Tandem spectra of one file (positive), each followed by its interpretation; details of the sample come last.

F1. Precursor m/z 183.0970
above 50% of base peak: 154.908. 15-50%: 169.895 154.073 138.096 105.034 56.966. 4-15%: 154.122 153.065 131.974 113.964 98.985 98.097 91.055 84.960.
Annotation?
Small ions: 98.097 C6H12N+, 91.055 C7H7+. The spectrum may be mixed. It comes off at 5.9 min. Collision energy 55.

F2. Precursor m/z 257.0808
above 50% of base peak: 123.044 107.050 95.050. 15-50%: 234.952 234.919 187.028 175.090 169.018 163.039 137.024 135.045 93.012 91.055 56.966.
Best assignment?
Candidate ion formulas, none certain: C15H13O4+ (54% of fragment height). If right, neutral C15H12O4, [M+H]+. Under C15H13O4+: main product ions: 163.039 C9H7O3+, 137.024 C7H5O3+, 135.045 C8H7O2+, 123.044 C7H7O2+, 107.050 C7H7O+, 95.050 C6H7O+, 91.055 C7H7+. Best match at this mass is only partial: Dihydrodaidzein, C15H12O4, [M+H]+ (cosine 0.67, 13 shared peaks). The spectrum may be mixed. It comes off at 5.9 min. Collision energy 55.

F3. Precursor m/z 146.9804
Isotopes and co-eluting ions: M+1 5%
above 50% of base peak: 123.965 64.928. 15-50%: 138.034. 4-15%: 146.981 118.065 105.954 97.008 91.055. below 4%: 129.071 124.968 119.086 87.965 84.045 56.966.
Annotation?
Likely inorganic or metal-containing ion. It comes off at 6.0 min. Collision energy 55.

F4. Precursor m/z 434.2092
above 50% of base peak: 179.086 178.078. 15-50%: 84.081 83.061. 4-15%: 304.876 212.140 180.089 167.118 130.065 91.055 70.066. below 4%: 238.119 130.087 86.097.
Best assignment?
Small ions: 91.055 C7H7+, 84.081 C5H10N+, 83.061 C4H7N2+, 70.066 C4H8N+. It comes off at 5.9 min. Collision energy 55.

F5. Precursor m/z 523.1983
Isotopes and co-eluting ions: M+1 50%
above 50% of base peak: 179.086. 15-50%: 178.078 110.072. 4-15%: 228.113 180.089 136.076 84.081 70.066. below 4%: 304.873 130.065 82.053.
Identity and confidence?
Small ions: 110.072 C5H8N3+, 70.066 C4H8N+. It comes off at 6.1 min. Collision energy 55.

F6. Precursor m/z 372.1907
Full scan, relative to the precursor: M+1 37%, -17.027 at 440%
above 50% of base peak: 180.090 [C9H12N2O2+•] 179.086 [C14H11+ (C6H15N3O4 lost)]. 15-50%: 181.092 178.078 [C14H10+•] 130.065 [C9H8N+] 84.081 [C5H10N+]. 4-15%: 86.088 85.085 70.066 [C4H8N+]. below 4%: 347.071 187.003 182.096 91.055 81.071.
What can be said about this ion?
Best ion formula, uncertain: C20H26N3O4+. This ion alone may not settle the call. It comes off at 6.1 min. Collision energy 55.

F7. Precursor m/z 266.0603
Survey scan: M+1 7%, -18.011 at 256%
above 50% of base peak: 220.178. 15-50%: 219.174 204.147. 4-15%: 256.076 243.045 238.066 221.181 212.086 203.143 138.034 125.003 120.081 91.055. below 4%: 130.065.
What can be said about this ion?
Small ions: 120.081 C8H10N+, 91.055 C7H7+. It comes off at 6.0 min. Collision energy 55.

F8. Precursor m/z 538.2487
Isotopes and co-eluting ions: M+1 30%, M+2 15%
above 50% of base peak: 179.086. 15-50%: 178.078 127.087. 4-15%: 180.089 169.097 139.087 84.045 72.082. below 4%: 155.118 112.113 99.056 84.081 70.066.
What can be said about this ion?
Small ions: 139.087 C7H11N2O+, 127.087 C6H11N2O+, 72.082 C4H10N+. Candidate ion formulas, none certain: C36H32N3O2+ (89% of fragment height); C28H36N5O4S+ (94% of fragment height). It comes off at 6.0 min. Collision energy 55.

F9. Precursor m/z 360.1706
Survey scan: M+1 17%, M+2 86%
above 50% of base peak: 181.076 [C12H9N2+ (C10H13NO2 lost)]. 15-50%: 154.065 [C11H8N+]. 4-15%: 182.079 179.086 [C14H11+ (C8H11N3O2 lost)] 178.078.
Annotation?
Best ion formula, uncertain: C22H22N3O2+. It comes off at 6.0 min. Collision energy 55.

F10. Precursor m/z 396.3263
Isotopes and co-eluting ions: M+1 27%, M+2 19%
above 50% of base peak: 396.326 [precursor]. 15-50%: 179.086 [C14H11+]. 4-15%: 180.089 178.078 [C14H10+•] 166.159 [C11H20N+] 164.144 [C11H18N+] 152.144 [C10H18N+] 150.128 [C10H16N+]. below 4%: 380.295 171.117 [C13H15+] 157.101 [C12H13+] 98.097 [C6H12N+] 86.097 [C5H12N+] 81.070 [C6H9+].
Which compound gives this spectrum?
Best ion formula, uncertain: C27H42NO+. This ion alone may not settle the call. It comes off at 6.1 min. Collision energy 55.

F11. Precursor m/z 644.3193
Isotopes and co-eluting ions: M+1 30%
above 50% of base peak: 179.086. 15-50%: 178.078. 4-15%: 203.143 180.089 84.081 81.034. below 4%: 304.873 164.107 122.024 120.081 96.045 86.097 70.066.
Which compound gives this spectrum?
Small ions: 84.081 C5H10N+, 81.034 C5H5O+. It comes off at 6.0 min. Collision energy 55.

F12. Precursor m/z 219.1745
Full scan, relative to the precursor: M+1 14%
above 50% of base peak: 219.175 [precursor] 203.143 [C14H19O+ (CH4 lost)]. 15-50%: 133.101 [C10H13+ (C5H10O lost)] 121.101 [C9H13+ (C6H10O lost)] 119.086 [C9H11+ (C6H12O lost)] 91.055 [C7H7+ (C8H16O lost)]. 4-15%: 204.146 187.112 175.148 [C13H19+ (C2H4O lost)] 169.044 161.133 [C12H17+ (C3H6O lost)] 161.096 [C11H13O+ (C4H10 lost)] 105.070 [C8H9+ (C7H14O lost)] 97.008.
Annotation?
[M+H-H2O]+ of C15H24O2; best candidate, uncertain: 3,5-Di-tert-butyl-4-hydroxybenzyl alcohol, CC(C)(C)c1cc(CO)cc(C(C)(C)C)c1O. Likely class: Benzene and substituted derivatives. It comes off at 6.0 min. Collision energy 55.
Chance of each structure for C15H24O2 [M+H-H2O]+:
- 3,5-Di-tert-butyl-4-hydroxybenzyl alcohol, CC(C)(C)c1cc(CO)cc(C(C)(C)C)c1O, p=54%
- 2,6-di-tert-butyl-4-methoxyphenol, COc1cc(C(C)(C)C)c(O)c(C(C)(C)C)c1, p=3%
- other, p=43%

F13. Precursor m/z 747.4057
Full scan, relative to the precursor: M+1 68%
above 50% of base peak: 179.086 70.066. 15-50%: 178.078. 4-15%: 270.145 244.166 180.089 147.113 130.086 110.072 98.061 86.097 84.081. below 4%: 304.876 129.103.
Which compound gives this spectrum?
Small ions: 130.086 C6H12NO2+, 110.072 C5H8N3+, 98.061 C5H8NO+, 86.097 C5H12N+, 84.081 C5H10N+, 70.066 C4H8N+. It comes off at 6.1 min. Collision energy 55.

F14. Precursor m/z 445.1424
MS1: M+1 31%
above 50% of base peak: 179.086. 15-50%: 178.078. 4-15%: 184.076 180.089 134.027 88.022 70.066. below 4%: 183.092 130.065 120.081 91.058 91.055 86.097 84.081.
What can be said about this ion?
Small ions: 70.066 C4H8N+. Candidate ion formulas, none certain: C22H25N2O6S+ (91% of fragment height). It comes off at 6.0 min. Collision energy 55.

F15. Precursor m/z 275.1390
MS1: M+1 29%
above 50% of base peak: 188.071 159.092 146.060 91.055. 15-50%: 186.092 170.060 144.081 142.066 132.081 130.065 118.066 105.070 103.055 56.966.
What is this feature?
Candidate ion formulas, none certain: C15H19N2O3+ (83% of fragment height). If right, neutral C15H18N2O3, [M+H]+. Under C15H19N2O3+: fragments: 188.071 C11H10NO2+, 186.092 C12H12NO+, 170.060 C11H8NO+, 159.092 C10H11N2+, 146.060 C9H8NO+, 144.081 C10H10N+, 142.066 C10H8N+, 132.081 C9H10N+, 130.065 C9H8N+, 118.066 C8H8N+, 105.070 C8H9+, 103.055 C8H7+, 91.055 C7H7+. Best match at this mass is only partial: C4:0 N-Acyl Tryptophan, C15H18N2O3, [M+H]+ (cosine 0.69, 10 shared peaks). It comes off at 6.1 min. Collision energy 55.

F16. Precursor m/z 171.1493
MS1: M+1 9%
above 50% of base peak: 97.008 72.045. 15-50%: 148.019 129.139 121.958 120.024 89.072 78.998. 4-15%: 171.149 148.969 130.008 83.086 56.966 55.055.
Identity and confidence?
Ion C9H19N2O+, likely [M+H]+ of C9H18N2O; structure open. Much of the strong signal is not assigned to this ion. It comes off at 6.0 min. Collision energy 55.

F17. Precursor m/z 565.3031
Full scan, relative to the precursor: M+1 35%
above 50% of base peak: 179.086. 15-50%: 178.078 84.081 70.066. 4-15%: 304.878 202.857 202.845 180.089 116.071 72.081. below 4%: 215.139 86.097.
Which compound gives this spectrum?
Small ions: 84.081 C5H10N+, 72.081 C4H10N+, 70.066 C4H8N+. It comes off at 6.0 min. Collision energy 55.

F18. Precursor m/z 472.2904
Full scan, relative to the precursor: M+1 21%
above 50% of base peak: 179.086 [C14H11+] 159.065 [C7H11O4+] 145.050 [C6H9O4+] 115.039 [C5H7O3+] 102.092 [C5H12NO+] 101.024 [C4H5O3+] 99.045 [C5H7O2+] 84.081 [C5H10N+] 81.071 [C6H9+]. 15-50%: 258.170 [C13H24NO4+] 216.123 [C10H18NO4+] 201.112 [C10H17O4+] 178.078 [C14H10+•] 123.117 [C9H15+].
Identity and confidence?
Best ion formula, uncertain: C24H42NO8+. It comes off at 5.9 min. Collision energy 55.

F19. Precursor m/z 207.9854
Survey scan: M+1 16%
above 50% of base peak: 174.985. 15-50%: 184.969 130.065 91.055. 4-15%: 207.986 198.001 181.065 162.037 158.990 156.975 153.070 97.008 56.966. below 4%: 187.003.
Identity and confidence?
Likely inorganic or metal-containing ion. It comes off at 5.9 min. Collision energy 55.

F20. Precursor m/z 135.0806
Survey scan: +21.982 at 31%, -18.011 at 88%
above 50% of base peak: 107.086 [C8H11+ (CO lost)] 91.055 [C7H7+ (C2H4O lost)] 84.928. 15-50%: 125.954 118.065 113.051 109.011 105.070 [C8H9+ (CH2O lost)] 95.050 [C6H7O+ (C3H4 lost)] 79.055 [C6H7+ (C3H4O lost)] 75.915.
What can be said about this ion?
Ion C9H11O+, likely [M+H]+ of C9H10O; structure open. A better scan would help confirm this. It comes off at 6.1 min. Collision energy 55.
Chance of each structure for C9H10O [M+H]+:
- 2,4-Dimethylbenzaldehyde, Cc1ccc(C=O)c(C)c1, p=25%
- other, p=75%

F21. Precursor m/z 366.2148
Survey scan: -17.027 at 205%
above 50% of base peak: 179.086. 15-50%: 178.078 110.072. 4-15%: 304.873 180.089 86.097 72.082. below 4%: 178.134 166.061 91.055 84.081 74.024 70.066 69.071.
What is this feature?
Small ions: 110.072 C5H8N3+, 86.097 C5H12N+. It comes off at 6.0 min. Collision energy 55.

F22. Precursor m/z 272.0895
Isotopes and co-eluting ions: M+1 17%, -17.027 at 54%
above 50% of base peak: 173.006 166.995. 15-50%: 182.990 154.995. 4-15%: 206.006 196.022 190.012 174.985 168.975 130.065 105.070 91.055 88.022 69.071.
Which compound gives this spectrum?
Small ions: 105.070 C8H9+, 91.055 C7H7+. It comes off at 6.0 min. Collision energy 55.

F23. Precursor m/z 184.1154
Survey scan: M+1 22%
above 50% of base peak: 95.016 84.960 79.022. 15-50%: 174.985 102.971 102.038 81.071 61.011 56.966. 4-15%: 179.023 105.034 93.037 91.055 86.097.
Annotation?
Small ions: 86.097 C5H12N+, 81.071 C6H9+. It comes off at 6.1 min. Collision energy 55.

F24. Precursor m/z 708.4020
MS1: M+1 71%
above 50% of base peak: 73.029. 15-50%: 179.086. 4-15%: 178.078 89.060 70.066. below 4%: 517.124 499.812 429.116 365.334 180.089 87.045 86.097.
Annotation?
Small ions: 89.060 C4H9O2+, 73.029 C3H5O2+, 70.066 C4H8N+. It comes off at 6.0 min. Collision energy 55.

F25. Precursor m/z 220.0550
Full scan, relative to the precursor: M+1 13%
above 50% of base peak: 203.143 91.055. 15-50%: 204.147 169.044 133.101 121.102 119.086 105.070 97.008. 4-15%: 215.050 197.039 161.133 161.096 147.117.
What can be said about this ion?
Small ions: 105.070 C8H9+, 91.055 C7H7+. It comes off at 5.9 min. Collision energy 55.

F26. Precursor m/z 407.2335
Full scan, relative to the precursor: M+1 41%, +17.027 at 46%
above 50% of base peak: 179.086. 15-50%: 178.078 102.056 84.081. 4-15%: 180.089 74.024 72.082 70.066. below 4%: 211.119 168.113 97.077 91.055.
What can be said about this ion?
Small ions: 102.056 C4H8NO2+, 84.081 C5H10N+, 74.024 C2H4NO2+. It comes off at 5.9 min. Collision energy 55.

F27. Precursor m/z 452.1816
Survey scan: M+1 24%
above 50% of base peak: 179.086 [C14H11+]. 15-50%: 178.078 [C14H10+•]. 4-15%: 180.089 70.066 [C4H8N+]. below 4%: 304.867 167.082 115.050 114.067.
What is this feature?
Best ion formula, uncertain: C24H26N3O6+. It comes off at 6.0 min. Collision energy 55.

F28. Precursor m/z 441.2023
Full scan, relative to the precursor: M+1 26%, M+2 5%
above 50% of base peak: 142.050 [C6H8NO3+] 99.045 [C5H7O2+] 70.030 [C3H4NO+]. 15-50%: 179.086 [C14H11+] 116.035 [C4H6NO3+] 98.024 [C4H4NO2+]. 4-15%: 178.078 [C14H10+•] 60.082 [C3H10N+] 56.014 [C2H2NO+] 55.019 [C3H3O+]. below 4%: 180.089 143.054 86.097 60.045.
Which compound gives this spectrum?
Best ion formula, uncertain: C24H29N2O6+. It comes off at 5.9 min. Collision energy 55.
Chance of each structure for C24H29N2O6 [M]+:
- C[N+](C)(C)CCOC(=O)CCNC(=O)OC(=O)OCC1c2ccccc2-c2ccccc21 (in silico), p=15%
- other, p=85%

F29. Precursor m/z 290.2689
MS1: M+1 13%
above 50% of base peak: 228.232 [C14H30NO+ (C2H6O2 lost)] 102.092 [C5H12NO+ (C11H24O2 lost)] 88.076 [C4H10NO+] 70.066 [C4H8N+]. 15-50%: 290.269 [precursor] 57.071 [C4H9+]. 4-15%: 229.236 179.086 146.096 132.081 120.081 105.070 [C8H9+ (C8H27NO3 lost)] 91.055 [C7H7+ (C9H29NO3 lost)] 81.071 [C6H9+].
Best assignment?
Tentatively 2-[decyl-[2-(2-hydroxyethoxy)ethyl]amino]ethanol, CCCCCCCCCCN(CCO)CCOCCO or a related isomer (C16H35NO3, [M+H]+). It comes off at 5.9 min. Collision energy 55.
Chance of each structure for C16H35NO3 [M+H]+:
- 2-[decyl-[2-(2-hydroxyethoxy)ethyl]amino]ethanol, CCCCCCCCCCN(CCO)CCOCCO, p=65%
- other, p=35%

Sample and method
Source: Bacteroides thetaiotaomicron
Acquired on: Thermo Q-Exactive HF
Preparation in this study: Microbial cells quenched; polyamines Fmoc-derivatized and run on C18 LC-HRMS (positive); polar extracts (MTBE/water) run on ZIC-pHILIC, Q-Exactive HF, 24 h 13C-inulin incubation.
Material: microbial cells
Strain: ATCC 29148
Time: 24 h
Treatment: 13C-labelled inulin tracer
Method: Fmoc-derivatization-LC-HRMS
Title: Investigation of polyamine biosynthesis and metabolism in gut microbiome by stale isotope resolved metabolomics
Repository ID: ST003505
